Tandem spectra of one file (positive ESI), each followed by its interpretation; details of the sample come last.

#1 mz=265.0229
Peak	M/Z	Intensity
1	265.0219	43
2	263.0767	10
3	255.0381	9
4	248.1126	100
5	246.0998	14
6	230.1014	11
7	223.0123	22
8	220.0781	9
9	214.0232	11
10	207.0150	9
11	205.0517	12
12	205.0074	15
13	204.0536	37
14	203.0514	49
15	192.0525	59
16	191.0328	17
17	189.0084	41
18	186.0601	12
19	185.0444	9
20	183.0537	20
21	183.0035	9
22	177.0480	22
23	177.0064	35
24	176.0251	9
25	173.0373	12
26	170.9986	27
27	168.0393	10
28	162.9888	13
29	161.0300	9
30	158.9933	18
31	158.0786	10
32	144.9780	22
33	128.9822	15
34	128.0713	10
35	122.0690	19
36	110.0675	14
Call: Mass differences fit C2H2O to 223.0123. Fragments with one fitting formula: 128.0713 C6H10NO2+. tR 0.2 min.

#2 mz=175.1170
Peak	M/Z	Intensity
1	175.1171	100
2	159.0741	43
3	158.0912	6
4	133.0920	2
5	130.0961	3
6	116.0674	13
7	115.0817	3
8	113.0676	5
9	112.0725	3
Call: Ion formula C6H15N4O2+; adduct and structure open. tR 0.2 min.

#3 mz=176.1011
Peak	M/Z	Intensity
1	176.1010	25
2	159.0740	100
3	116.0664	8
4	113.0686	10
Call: Ion formula probably C6H14N3O3+. This scan alone may not settle the call. tR 0.3 min.

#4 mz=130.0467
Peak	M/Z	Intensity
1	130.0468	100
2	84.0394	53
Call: Ion formula C3H9NNaO3+; adduct and structure open. This scan alone may not settle the call. tR 0.3 min.

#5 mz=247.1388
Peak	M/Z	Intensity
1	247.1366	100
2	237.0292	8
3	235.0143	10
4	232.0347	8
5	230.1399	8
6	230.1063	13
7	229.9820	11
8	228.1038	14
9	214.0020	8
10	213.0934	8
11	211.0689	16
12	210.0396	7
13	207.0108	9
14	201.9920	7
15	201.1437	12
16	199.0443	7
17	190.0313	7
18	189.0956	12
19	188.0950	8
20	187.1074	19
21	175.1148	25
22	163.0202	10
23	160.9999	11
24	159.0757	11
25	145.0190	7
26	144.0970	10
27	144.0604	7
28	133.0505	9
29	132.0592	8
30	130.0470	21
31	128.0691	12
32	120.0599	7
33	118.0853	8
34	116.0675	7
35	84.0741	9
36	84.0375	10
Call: Ion formula probably C9H19N4O4+. This scan alone may not settle the call. tR 0.3 min.

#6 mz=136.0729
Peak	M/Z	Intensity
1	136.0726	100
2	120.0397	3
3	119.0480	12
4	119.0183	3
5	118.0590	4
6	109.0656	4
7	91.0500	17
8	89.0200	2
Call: Ion formula probably C6H11NNaO+. This scan alone may not settle the call. tR 0.4 min.

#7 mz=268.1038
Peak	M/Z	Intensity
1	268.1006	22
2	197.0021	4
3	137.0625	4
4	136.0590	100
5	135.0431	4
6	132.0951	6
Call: Ion formula probably C10H14N5O4+. Likely class: Purine nucleosides. Confidence 0.68. tR 0.4 min.
Peak assignments: 136.0590 C4H10NO4+; 268.1006 C10H14N5O4+ precursor
Structure candidates for C10H13N5O4 [M+H]+, most likely first: Adenosine, Nc1ncnc2c1ncn2C1OC(CO)C(O)C1O: 26%; not listed: 74%

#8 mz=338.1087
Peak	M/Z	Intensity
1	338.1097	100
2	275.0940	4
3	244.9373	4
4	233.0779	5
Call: Ion formula probably C12H20NO10+. Another ion of the same compound would help confirm this. tR 0.4 min.

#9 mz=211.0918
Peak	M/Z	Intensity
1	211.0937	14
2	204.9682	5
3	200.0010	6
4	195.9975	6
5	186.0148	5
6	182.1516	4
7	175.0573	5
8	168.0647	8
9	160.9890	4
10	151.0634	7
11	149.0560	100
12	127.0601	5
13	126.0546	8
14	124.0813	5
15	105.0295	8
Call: Ion formula probably C9H16NaO4+. This scan alone may not settle the call. Confidence 0.71. tR 0.5 min.
Peak assignments: 105.0295 C5H6NaO+; 149.0560 C7H10NaO2+; 211.0937 C9H16NaO4+ precursor

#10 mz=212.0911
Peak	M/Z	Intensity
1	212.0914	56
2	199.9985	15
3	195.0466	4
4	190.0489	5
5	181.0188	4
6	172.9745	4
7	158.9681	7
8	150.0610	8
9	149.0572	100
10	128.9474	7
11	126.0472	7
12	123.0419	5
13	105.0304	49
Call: Likely formula C10H10O4 ([M+NH4]+, ion C10H14NO4+). Much of the strong signal is not assigned to this ion. tR 0.5 min.

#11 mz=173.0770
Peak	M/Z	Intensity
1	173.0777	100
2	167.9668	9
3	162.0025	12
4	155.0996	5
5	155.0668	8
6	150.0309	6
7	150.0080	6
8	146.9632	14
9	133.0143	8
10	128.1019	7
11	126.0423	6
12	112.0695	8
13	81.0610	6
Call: Ion formula probably C6H14NaO4+. Another ion of the same compound would help confirm this. tR 0.5 min.

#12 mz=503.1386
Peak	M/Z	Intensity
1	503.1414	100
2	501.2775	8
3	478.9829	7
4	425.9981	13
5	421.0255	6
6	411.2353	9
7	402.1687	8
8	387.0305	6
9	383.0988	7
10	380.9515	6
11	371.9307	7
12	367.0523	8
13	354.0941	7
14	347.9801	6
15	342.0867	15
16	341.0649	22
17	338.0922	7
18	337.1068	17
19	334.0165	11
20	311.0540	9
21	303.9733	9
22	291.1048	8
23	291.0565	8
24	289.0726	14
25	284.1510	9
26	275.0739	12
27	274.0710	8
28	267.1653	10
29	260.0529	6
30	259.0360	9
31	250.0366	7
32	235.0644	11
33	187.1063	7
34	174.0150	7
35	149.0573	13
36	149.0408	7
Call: Candidate ion formulas, none certain: C25H29O7P2+ (86% of fragment height). tR 0.5 min.

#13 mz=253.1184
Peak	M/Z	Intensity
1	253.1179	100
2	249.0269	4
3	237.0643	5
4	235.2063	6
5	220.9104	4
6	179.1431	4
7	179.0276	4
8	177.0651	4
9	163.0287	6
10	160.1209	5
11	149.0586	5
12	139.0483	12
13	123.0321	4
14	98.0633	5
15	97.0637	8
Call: Ion formula probably C12H17N2O4+. This scan alone may not settle the call. tR 0.8 min.

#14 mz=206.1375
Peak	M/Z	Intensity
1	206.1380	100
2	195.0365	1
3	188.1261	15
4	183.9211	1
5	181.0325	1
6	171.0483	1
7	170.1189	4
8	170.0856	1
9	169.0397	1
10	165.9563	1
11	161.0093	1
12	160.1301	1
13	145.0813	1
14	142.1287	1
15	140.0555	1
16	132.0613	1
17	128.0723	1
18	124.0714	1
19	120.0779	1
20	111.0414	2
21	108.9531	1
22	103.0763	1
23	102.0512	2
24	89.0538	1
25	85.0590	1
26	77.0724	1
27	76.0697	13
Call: Ion formula probably C9H20NO4+. This scan alone may not settle the call. tR 0.9 min.

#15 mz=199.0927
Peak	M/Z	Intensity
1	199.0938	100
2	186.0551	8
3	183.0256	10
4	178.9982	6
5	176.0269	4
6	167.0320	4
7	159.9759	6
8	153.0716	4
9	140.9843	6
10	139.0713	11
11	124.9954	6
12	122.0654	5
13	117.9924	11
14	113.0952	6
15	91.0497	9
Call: Ion formula C8H16NaO4+; adduct and structure open. Another ion of the same compound would help confirm this. tR 1.1 min.

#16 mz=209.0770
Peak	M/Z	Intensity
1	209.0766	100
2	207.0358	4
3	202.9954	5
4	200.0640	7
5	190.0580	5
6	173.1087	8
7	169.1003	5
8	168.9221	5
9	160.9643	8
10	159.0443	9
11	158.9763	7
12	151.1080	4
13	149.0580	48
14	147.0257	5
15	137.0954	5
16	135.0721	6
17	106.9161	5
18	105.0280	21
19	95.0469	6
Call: Ion formula probably C9H14NaO4+. This scan alone may not settle the call. tR 1.2 min.

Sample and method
Sample origin: Homo sapiens
Acquired on: maXis
Material: skin
Clinical group: healthy
Study: DrugMetabolism
Keywords: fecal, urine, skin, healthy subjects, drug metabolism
